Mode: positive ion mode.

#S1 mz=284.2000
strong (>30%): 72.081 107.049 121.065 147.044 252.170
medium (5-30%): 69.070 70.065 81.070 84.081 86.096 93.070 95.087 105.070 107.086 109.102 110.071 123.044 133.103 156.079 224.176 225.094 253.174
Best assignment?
Low-mass fragments fit 109.102 C8H13+, 107.086 C8H11+, 105.070 C8H9+, 95.087 C7H11+, 93.070 C7H9+, 86.096 C5H12N+, 84.081 C5H10N+, 81.070 C6H9+, 72.081 C4H10N+, 70.065 C4H8N+, 69.070 C5H9+. Possible markers: 86.096 (leucine or isoleucine immonium), 84.081 (lysine or pipecolate immonium), 70.065 (proline immonium). No confident formula. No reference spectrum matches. Retention time: 190 s.

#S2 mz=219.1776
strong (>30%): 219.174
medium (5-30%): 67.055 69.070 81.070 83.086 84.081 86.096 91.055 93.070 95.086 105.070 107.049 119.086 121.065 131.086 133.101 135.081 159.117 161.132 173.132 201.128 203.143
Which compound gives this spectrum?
No confident formula. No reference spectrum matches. Retention time: 190 s.

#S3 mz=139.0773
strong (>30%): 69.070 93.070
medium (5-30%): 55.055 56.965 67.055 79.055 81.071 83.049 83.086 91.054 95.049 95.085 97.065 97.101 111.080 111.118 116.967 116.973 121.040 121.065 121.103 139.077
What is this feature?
Low-mass fragments fit 91.054 C7H7+, 83.086 C6H11+, 81.071 C6H9+, 79.055 C6H7+, 69.070 C5H9+, 67.055 C5H7+, 55.055 C4H7+. No confident formula. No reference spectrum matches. Retention time: 190 s.

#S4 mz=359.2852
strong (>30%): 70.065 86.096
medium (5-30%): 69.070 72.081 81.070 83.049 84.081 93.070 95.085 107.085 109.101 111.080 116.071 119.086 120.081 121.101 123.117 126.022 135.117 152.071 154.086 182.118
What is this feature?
Low-mass fragments fit 135.117 C10H15+, 123.117 C9H15+, 120.081 C8H10N+, 119.086 C9H11+, 116.071 C5H10NO2+, 109.101 C8H13+, 107.085 C8H11+, 95.085 C7H11+, 93.070 C7H9+, 86.096 C5H12N+, 84.081 C5H10N+, 81.070 C6H9+, 72.081 C4H10N+, 70.065 C4H8N+, 69.070 C5H9+. Possible markers: 120.081 (phenylalanine immonium), 86.096 (leucine or isoleucine immonium), 84.081 (lysine or pipecolate immonium). No confident formula. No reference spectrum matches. Retention time: 191 s.

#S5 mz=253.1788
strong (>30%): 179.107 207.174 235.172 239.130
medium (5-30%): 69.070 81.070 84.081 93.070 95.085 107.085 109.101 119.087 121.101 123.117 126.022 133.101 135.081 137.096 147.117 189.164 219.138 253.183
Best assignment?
Losses from the precursor: CH2O2 to 207.174, CH2O2 + H2O to 189.164. Low-mass fragments fit 147.117 C11H15+, 133.101 C10H13+, 123.117 C9H15+, 109.101 C8H13+, 107.085 C8H11+, 95.085 C7H11+, 93.070 C7H9+, 81.070 C6H9+, 69.070 C5H9+. No confident formula. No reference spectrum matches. Retention time: 191 s.

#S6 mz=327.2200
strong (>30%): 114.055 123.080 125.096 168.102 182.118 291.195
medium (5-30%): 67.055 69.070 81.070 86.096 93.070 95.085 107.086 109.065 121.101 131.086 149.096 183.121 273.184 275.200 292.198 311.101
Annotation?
Low-mass fragments fit 114.055 C5H8NO2+, 107.086 C8H11+, 95.085 C7H11+, 93.070 C7H9+, 86.096 C5H12N+, 81.070 C6H9+, 69.070 C5H9+, 67.055 C5H7+. Possible markers: 86.096 (leucine or isoleucine immonium). No confident formula. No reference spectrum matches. Retention time: 192 s.

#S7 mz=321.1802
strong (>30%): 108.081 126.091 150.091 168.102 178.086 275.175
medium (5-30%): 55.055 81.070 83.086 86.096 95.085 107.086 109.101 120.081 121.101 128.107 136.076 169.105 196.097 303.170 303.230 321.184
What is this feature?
Likely formula C17H24N2O4 ([M+H]+, ion C17H25N2O4+). A better scan would help confirm this. Confidence 0.85. Retention time: 193 s.
Peak formulas, by exact mass: 55.055: C4H7+; 81.070: C6H9+; 83.086: C6H11+; 86.096: C5H12N+; 95.085: C7H11+; 107.086: C8H11+; 108.081: C7H10N+; 109.101: C8H13+; 120.081: C8H10N+; 126.091: C7H12NO+; 128.107: C7H14NO+; 136.076: C8H10NO+; 150.091: C9H12NO+; 168.102: C9H14NO2+; 178.086: C10H12NO2+; 196.097: C10H14NO3+; 275.175: C16H23N2O2+ loss of CH2O2; 303.170: C17H23N2O3+ loss of H2O; 321.184: C17H25N2O4+ (precursor)

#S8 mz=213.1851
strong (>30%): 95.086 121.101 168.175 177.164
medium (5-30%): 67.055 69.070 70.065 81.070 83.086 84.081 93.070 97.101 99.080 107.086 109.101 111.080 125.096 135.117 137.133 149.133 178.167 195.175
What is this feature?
Losses from the precursor: H2O to 195.175, 2 H2O to 177.164. Low-mass fragments fit 168.175 C11H22N+, 137.133 C10H17+, 109.101 C8H13+, 97.101 C7H13+, 95.086 C7H11+, 83.086 C6H11+, 81.070 C6H9+, 69.070 C5H9+, 67.055 C5H7+. No confident formula. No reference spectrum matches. Retention time: 195 s.

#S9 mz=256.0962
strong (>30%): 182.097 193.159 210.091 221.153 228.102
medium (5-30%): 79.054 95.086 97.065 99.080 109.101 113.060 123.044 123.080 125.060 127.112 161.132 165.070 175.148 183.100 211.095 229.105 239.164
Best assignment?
Likely formula C15H13NO3 ([M+H]+, ion C15H14NO3+). Confidence 0.86. Retention time: 197 s.
Peak formulas, by exact mass: 79.054: C6H7+; 97.065: C6H9O+; 113.060: C6H9O2+; 123.044: C7H7O2+; 125.060: C7H9O2+; 165.070: C13H9+ loss of C2H5NO3; 182.097: C13H12N+ loss of C2H2O3; 210.091: C14H12NO+ loss of CH2O2; 228.102: C14H14NO2+ loss of CO

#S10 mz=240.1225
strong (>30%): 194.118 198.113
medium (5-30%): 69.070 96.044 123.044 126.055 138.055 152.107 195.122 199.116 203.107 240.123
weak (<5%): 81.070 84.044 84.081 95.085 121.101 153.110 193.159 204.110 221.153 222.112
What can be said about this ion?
Likely formula C12H17NO4 ([M+H]+, ion C12H18NO4+). Confidence 0.78. Retention time: 198 s.
Peak formulas, by exact mass: 69.070: C5H9+; 96.044: C5H6NO+; 123.044: C7H7O2+; 126.055: C6H8NO2+; 138.055: C7H8NO2+; 152.107: C9H14NO+ loss of C3H4O3; 194.118: C11H16NO2+ loss of CH2O2; 198.113: C10H16NO3+ loss of C2H2O; 240.123: C12H18NO4+ (precursor)

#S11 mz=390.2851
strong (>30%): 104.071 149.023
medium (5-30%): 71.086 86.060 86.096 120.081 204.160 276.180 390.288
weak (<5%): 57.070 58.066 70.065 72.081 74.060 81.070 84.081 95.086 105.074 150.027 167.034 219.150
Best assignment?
Tentative composition C20H40NO6+. The call may need more than this one scan. Confidence 0.68. Retention time: 198 s.
Peak formulas, by exact mass: 71.086: C5H11+; 149.023: C8H5O3+; 167.034: C8H7O4+; 204.160: C10H22NO3+; 276.180: C13H26NO5+; 390.288: C20H40NO6+ (precursor)

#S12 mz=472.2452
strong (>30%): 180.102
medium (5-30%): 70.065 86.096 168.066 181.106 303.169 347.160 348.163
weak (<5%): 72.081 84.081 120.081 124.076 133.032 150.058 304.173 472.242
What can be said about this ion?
Tentative composition C25H34N3O6+. The call may need more than this one scan. Confidence 0.72. Retention time: 200 s.
Structure candidates for C25H33N3O6 [M+H]+, most likely first: O=C(C=Cc1ccc(O)c(O)c1)NCCCCNCCCNC(=O)CCc1ccc(O)c(O)c1: 12%; NCCCCN(CCCNC(=O)CCc1ccc(O)c(O)c1)C(=O)C=Cc1ccc(O)c(O)c1 (in silico): 3%; other: 85%
Peak formulas, by exact mass: 70.065: C4H8N+; 86.096: C5H12N+; 124.076: C7H10NO+; 168.066: C8H10NO3+; 180.102: C10H14NO2+; 303.169: C17H23N2O3+; 347.160: C18H23N2O5+; 472.242: C25H34N3O6+ (precursor)

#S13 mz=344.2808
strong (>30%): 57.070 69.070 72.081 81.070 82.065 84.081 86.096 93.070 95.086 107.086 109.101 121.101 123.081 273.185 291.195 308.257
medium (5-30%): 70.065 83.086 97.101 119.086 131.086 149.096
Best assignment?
The ion is C19H38NO4+. Confidence 0.98. Retention time: 202 s.
Peak formulas, by exact mass: 57.070: C4H9+; 69.070: C5H9+; 70.065: C4H8N+; 72.081: C4H10N+; 81.070: C6H9+; 82.065: C5H8N+; 83.086: C6H11+; 84.081: C5H10N+; 86.096: C5H12N+; 93.070: C7H9+; 95.086: C7H11+; 97.101: C7H13+; 107.086: C8H11+; 109.101: C8H13+; 119.086: C9H11+; 123.081: C8H11O+; 131.086: C10H11+; 149.096: C10H13O+; 308.257: C19H34NO2+ loss of 2 H2O

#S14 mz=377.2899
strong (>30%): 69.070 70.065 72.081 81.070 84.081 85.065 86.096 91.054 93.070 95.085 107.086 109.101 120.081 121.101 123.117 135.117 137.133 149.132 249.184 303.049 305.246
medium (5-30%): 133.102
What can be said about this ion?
Low-mass fragments fit 149.132 C11H17+, 137.133 C10H17+, 135.117 C10H15+, 133.102 C10H13+, 123.117 C9H15+, 120.081 C8H10N+, 109.101 C8H13+, 107.086 C8H11+, 95.085 C7H11+, 93.070 C7H9+, 91.054 C7H7+, 86.096 C5H12N+, 84.081 C5H10N+, 81.070 C6H9+, 72.081 C4H10N+, 70.065 C4H8N+, 69.070 C5H9+. Possible markers: 120.081 (phenylalanine immonium), 91.054 (benzyl or tropylium), 86.096 (leucine or isoleucine immonium). Ranked ion formulas (unconfirmed): C21H37N4O2+ (95% of fragment height). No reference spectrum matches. Retention time: 202 s.

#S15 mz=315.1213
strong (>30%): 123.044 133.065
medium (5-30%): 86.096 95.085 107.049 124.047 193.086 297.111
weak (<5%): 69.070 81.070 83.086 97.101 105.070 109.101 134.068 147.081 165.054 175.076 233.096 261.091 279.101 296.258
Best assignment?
Likely formula C18H18O5 ([M+H]+, ion C18H19O5+). Likely class: Furanoid lignans. Confidence 0.83. Retention time: 202 s.
Structure candidates for C18H18O5 [M+H]+, most likely first: 4-Hydroxyenterolactone, O=C1OCC(Cc2cccc(O)c2)C1Cc1ccc(O)c(O)c1: 22%; other: 78%
Peak formulas, by exact mass: 69.070: C5H9+; 81.070: C6H9+; 83.086: C6H11+; 95.085: C7H11+; 97.101: C7H13+; 107.049: C7H7O+; 123.044: C7H7O2+; 133.065: C9H9O+; 147.081: C10H11O+; 193.086: C11H13O3+; 261.091: C18H13O2+ loss of 3 H2O; 279.101: C18H15O3+ loss of 2 H2O; 297.111: C18H17O4+ loss of H2O

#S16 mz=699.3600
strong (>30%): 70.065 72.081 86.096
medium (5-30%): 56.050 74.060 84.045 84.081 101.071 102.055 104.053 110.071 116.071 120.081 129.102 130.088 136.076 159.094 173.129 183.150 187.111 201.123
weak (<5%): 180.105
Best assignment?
Tentative composition C31H51N6O12+. The call may need more than this one scan. Confidence 0.72. Retention time: 203 s.
Peak formulas, by exact mass: 56.050: C3H6N+; 70.065: C4H8N+; 72.081: C4H10N+; 74.060: C3H8NO+; 84.045: C4H6NO+; 84.081: C5H10N+; 86.096: C5H12N+; 101.071: C4H9N2O+; 102.055: C4H8NO2+; 110.071: C5H8N3+; 116.071: C5H10NO2+; 120.081: C8H10N+; 129.102: C6H13N2O+; 136.076: C8H10NO+; 173.129: C8H17N2O2+; 183.150: C10H19N2O+; 201.123: C9H17N2O3+

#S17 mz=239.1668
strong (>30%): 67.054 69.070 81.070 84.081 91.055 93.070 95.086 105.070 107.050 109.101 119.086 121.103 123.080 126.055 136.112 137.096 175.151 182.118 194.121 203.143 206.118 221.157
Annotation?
Losses from the precursor: H2O to 221.157, CH2O2 + H2O to 175.151. Low-mass fragments fit 107.050 C7H7O+, 91.055 C7H7+. Possible markers: 91.055 (benzyl or tropylium). No confident formula. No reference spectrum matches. Retention time: 203 s.

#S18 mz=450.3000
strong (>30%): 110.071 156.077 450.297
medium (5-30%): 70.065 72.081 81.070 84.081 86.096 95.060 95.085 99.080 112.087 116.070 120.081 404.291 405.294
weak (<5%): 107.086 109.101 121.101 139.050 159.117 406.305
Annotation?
Tentative composition C24H40N3O5+. Confidence 0.58. Retention time: 204 s.
Peak formulas, by exact mass: 70.065: C4H8N+; 72.081: C4H10N+; 81.070: C6H9+; 84.081: C5H10N+; 86.096: C5H12N+; 95.060: C5H7N2+; 95.085: C7H11+; 99.080: C6H11O+; 107.086: C8H11+; 109.101: C8H13+; 110.071: C5H8N3+; 112.087: C5H10N3+; 116.070: C5H10NO2+; 120.081: C8H10N+; 139.050: C6H7N2O2+; 156.077: C6H10N3O2+; 159.117: C12H15+; 404.291: C23H38N3O3+ loss of CH2O2; 406.305: C23H40N3O3+ loss of CO2; 450.297: C24H40N3O5+ (precursor)

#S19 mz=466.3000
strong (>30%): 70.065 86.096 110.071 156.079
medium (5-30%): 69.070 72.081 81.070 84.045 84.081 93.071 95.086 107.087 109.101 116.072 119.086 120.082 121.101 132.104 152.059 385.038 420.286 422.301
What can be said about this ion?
Low-mass fragments fit 119.086 C9H11+, 109.101 C8H13+, 107.087 C8H11+, 95.086 C7H11+, 93.071 C7H9+, 86.096 C5H12N+, 84.081 C5H10N+, 84.045 C4H6NO+, 81.070 C6H9+, 72.081 C4H10N+, 70.065 C4H8N+, 69.070 C5H9+. Possible markers: 86.096 (leucine or isoleucine immonium), 84.081 (lysine or pipecolate immonium), 70.065 (proline immonium). Ranked ion formulas (unconfirmed): C22H44NO9+ (79% of fragment height). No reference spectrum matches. Retention time: 204 s.

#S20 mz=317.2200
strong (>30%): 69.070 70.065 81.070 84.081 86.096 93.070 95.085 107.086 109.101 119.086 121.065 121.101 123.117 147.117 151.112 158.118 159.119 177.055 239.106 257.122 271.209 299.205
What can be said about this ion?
Low-mass fragments fit 147.117 C11H15+, 123.117 C9H15+, 119.086 C9H11+, 109.101 C8H13+, 107.086 C8H11+, 95.085 C7H11+, 93.070 C7H9+, 86.096 C5H12N+, 84.081 C5H10N+, 81.070 C6H9+, 70.065 C4H8N+, 69.070 C5H9+. Possible markers: 86.096 (leucine or isoleucine immonium), 84.081 (lysine or pipecolate immonium), 70.065 (proline immonium). No confident formula. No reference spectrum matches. Retention time: 204 s.

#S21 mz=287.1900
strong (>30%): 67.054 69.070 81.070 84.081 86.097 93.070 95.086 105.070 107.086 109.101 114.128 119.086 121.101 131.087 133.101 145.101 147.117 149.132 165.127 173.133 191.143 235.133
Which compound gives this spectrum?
Low-mass fragments fit 149.132 C11H17+, 114.128 C7H16N+, 109.101 C8H13+, 107.086 C8H11+, 95.086 C7H11+, 93.070 C7H9+, 86.097 C5H12N+, 84.081 C5H10N+, 81.070 C6H9+, 69.070 C5H9+, 67.054 C5H7+. Possible markers: 86.097 (leucine or isoleucine immonium), 84.081 (lysine or pipecolate immonium). No confident formula. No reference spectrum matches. Retention time: 205 s.

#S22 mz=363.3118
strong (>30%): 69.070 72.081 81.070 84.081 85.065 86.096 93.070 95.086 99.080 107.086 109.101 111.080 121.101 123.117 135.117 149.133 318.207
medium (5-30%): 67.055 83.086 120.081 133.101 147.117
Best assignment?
Low-mass fragments fit 149.133 C11H17+, 147.117 C11H15+, 135.117 C10H15+, 133.101 C10H13+, 123.117 C9H15+, 120.081 C8H10N+, 109.101 C8H13+, 107.086 C8H11+, 95.086 C7H11+, 93.070 C7H9+, 86.096 C5H12N+, 84.081 C5H10N+, 83.086 C6H11+, 81.070 C6H9+, 72.081 C4H10N+, 69.070 C5H9+, 67.055 C5H7+. Possible markers: 120.081 (phenylalanine immonium), 86.096 (leucine or isoleucine immonium), 84.081 (lysine or pipecolate immonium). Ranked ion formulas (unconfirmed): C21H39N4O+ (95% of fragment height). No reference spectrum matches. Retention time: 207 s.

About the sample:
Organism: Mus musculus
Mass spectrometer: Q Exactive
Medium: high-fat diet
Treatment: air (control)
Material: feces
Genotype: Ldlr knockout
Health: healthy
Method: RPLC positive mode Q Exactive
Time: age 10 weeks
Study: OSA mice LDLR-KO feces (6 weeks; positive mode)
